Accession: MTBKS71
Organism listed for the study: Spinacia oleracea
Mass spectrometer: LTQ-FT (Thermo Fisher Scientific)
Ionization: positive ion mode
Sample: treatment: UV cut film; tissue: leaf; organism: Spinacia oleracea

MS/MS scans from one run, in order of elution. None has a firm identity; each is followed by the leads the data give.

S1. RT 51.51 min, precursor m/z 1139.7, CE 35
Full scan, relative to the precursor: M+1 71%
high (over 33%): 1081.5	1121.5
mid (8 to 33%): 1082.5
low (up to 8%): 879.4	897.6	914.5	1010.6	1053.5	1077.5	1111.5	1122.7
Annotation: Tentative composition C60H92KN8O11+. This ion alone may not settle the call.

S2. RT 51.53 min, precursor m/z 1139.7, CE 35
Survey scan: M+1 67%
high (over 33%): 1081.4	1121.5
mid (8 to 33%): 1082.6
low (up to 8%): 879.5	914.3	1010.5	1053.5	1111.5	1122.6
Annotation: Tentative composition C60H92KN8O11+. This ion alone may not settle the call.

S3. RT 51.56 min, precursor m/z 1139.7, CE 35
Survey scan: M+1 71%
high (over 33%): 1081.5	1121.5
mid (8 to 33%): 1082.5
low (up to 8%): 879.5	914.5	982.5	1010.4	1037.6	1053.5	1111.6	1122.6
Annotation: Tentative composition C60H92KN8O11+. This ion alone may not settle the call.

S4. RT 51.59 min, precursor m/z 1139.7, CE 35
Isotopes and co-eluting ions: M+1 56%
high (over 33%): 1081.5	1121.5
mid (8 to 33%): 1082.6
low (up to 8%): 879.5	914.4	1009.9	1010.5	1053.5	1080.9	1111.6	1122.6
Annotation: Tentative composition C60H92KN8O11+. This ion alone may not settle the call.

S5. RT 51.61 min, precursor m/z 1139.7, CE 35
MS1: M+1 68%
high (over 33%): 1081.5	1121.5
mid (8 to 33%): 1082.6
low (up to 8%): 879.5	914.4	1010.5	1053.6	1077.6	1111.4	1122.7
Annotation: Tentative composition C60H92KN8O11+. This ion alone may not settle the call.

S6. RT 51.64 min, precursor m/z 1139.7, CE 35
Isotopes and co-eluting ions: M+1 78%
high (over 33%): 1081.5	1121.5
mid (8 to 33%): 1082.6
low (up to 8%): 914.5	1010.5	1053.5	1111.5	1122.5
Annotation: Tentative composition C60H92KN8O11+. This ion alone may not settle the call.

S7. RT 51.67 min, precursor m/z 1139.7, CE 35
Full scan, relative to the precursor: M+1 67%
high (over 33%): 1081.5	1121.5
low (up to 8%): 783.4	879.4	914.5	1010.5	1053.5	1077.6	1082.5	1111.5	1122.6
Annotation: Tentative composition C60H92KN8O11+. This ion alone may not settle the call.

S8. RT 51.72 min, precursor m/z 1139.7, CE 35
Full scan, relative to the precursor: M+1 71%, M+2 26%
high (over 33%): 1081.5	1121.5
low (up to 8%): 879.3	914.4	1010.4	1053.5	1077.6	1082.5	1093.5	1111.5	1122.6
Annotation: Tentative composition C60H92KN8O11+. This ion alone may not settle the call.
